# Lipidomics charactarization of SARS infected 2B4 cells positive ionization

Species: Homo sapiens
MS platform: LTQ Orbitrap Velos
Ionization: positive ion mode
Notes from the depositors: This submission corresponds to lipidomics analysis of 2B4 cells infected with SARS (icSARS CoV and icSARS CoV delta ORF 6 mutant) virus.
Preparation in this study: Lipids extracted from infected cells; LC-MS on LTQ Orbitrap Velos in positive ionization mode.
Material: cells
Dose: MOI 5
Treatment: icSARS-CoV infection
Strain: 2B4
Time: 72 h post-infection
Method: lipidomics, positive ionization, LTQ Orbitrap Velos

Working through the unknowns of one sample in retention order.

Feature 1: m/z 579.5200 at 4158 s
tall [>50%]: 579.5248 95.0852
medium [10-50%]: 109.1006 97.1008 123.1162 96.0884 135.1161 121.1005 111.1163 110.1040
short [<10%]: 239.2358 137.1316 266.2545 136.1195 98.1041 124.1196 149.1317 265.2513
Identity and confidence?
By mass alone: 149.1317 C11H17+, 137.1316 C10H17+, 135.1161 C10H15+, 123.1162 C9H15+, 121.1005 C9H13+, 111.1163 C8H15+, 109.1006 C8H13+, 97.1008 C7H13+, 95.0852 C7H11+.

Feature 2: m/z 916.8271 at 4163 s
tall [>50%]: 617.5669 [C37H77O6+] 916.8150 603.5591
medium [10-50%]: 899.8436 589.5422 [C38H71NO3+•]
short [<10%]: 631.5807
Annotation?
Best ion formula, uncertain: C58H110NO6+.

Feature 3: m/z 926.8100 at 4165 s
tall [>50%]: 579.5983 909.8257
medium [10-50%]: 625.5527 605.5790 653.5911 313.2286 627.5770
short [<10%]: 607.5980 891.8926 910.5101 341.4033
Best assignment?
Best ion formula, uncertain: C59H108NO6+.

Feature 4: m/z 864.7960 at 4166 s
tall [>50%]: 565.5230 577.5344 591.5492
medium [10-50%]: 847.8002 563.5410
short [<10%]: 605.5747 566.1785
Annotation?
The ion is C54H106NO6+. A better scan would help confirm this. Some main peaks are unassigned, so the spectrum may be mixed.

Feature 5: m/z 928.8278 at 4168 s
tall [>50%]: 911.8041 [C59H107O6+ loss of NH3] 629.5536 627.5521 [C38H75O6+]
medium [10-50%]: 605.5371 [C38H71NO4+•] 893.8167 [C59H107NO4+•]
short [<10%]: 655.5834 [C40H79O6+] 289.1879 577.5246
What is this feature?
Best ion formula, uncertain: C59H110NO6+. A better scan would help confirm this. Confidence 0.73.

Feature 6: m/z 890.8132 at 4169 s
tall [>50%]: 591.5562 577.5345
medium [10-50%]: 617.5712 [C40H75NO3+•] 603.5485 873.7967
short [<10%]: 605.5668 563.5287 589.5545 [C39H73O3+]
Which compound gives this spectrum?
Best ion formula, uncertain: C56H108NO6+. Confidence 0.64.

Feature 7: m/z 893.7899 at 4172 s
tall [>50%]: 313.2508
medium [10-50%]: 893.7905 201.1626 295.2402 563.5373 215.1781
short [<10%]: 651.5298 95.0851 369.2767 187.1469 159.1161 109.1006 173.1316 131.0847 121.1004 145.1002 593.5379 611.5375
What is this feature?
By mass alone: 173.1316 C13H17+, 159.1161 C12H15+, 145.1002 C11H13+, 131.0847 C10H11+, 121.1004 C9H13+, 109.1006 C8H13+, 95.0851 C7H11+.

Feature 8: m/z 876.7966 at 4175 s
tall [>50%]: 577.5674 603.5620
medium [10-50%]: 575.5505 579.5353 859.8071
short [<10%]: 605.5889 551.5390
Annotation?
The ion is C55H106NO6+. A better scan would help confirm this.

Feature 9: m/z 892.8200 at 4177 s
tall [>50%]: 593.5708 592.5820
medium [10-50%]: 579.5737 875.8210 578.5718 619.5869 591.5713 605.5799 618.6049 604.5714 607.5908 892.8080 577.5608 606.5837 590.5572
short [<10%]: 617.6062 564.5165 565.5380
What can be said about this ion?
Best ion formula, uncertain: C56H108NO6+. The selected precursor is its M+2 isotope peak.

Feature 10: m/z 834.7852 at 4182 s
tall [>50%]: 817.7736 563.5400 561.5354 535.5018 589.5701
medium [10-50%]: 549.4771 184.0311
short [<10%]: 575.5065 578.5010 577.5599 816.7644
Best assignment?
The ion is C53H104NO5+. Some main peaks are unassigned, so the spectrum may be mixed.

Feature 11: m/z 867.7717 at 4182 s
tall [>50%]: 537.5237 [C35H69O3+] 611.5459
medium [10-50%]: 625.5291 313.2007 [C17H29O5+] 627.5258
short [<10%]: 849.7625 [C57H101O4+ loss of H2O] 639.5844 369.2493
Annotation?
Best ion formula, uncertain: C57H103O5+. A better scan would help confirm this. Confidence 0.81.

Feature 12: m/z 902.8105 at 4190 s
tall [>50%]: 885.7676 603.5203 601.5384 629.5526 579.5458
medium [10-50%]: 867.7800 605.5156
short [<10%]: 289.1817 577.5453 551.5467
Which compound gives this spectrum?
The ion is C57H108NO6+.

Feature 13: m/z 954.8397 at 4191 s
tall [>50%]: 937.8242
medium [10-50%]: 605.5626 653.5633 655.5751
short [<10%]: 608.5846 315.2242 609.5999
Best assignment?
Best ion formula, uncertain: C61H112NO6+. A better scan would help confirm this.

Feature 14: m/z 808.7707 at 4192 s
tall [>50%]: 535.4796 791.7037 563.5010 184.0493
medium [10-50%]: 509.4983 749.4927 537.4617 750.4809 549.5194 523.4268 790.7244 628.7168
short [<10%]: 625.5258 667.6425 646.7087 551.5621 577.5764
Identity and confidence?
Best ion formula, uncertain: C51H102NO5+. Some main peaks are unassigned, so the spectrum may be mixed.

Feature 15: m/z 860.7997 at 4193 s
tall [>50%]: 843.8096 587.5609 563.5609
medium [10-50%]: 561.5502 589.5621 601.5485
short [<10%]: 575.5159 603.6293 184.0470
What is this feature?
Best ion formula, uncertain: C55H106NO5+. A better scan would help confirm this.

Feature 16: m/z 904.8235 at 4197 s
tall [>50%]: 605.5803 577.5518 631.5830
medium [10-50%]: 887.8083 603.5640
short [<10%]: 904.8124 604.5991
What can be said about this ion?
Best ion formula, uncertain: C57H110NO6+. A better scan would help confirm this.

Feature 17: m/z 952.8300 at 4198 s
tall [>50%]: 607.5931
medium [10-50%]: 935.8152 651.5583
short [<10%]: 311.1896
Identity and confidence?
The ion is C61H110NO6+. A better scan would help confirm this.

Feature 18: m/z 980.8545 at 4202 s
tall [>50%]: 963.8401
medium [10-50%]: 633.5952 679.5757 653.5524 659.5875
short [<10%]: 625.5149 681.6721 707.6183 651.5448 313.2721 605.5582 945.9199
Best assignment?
Best ion formula, uncertain: C63H114NO6+. A better scan would help confirm this.

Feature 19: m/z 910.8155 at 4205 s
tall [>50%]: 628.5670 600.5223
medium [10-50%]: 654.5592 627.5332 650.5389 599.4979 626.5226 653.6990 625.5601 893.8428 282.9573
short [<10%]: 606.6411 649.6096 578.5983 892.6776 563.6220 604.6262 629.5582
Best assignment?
Best ion formula, uncertain: C59H108NO5+. A better scan would help confirm this.

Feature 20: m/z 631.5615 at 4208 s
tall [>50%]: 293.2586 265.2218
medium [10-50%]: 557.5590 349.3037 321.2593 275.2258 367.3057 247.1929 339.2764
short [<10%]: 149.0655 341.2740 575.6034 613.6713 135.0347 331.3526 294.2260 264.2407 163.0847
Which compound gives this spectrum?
Best ion formula, uncertain: C41H75O4+. A better scan would help confirm this. Some main peaks are unassigned, so the spectrum may be mixed.

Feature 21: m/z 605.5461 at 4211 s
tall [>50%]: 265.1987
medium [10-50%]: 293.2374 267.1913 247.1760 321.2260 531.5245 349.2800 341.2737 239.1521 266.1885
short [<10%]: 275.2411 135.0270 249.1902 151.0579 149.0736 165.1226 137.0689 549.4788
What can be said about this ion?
The ion is C39H73O4+. A better scan would help confirm this.

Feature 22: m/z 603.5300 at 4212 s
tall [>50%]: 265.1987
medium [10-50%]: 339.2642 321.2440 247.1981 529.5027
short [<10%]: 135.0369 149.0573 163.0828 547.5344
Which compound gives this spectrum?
Best ion formula, uncertain: C39H71O4+. A better scan would help confirm this.

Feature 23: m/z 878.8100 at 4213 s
tall [>50%]: 605.5710 577.5325
medium [10-50%]: 579.5272 551.5029 [C35H67O4+] 861.7863 [C55H105O6+ loss of NH3]
short [<10%]: 578.5281 633.5682 523.4791
Identity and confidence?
Best ion formula, uncertain: C55H108NO6+. Likely class: Glycerolipids. Confidence 0.83.

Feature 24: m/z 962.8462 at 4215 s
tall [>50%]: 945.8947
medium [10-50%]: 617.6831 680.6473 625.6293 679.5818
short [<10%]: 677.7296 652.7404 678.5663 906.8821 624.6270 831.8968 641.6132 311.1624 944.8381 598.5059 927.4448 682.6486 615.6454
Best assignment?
Best ion formula, uncertain: C63H112NO5+.

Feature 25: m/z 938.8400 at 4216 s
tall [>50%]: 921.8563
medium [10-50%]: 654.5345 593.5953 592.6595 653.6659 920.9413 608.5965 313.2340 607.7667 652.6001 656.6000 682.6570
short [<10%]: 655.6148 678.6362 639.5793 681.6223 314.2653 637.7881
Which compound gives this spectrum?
Best ion formula, uncertain: C61H110NO5+. The selected precursor is its M+2 isotope peak.
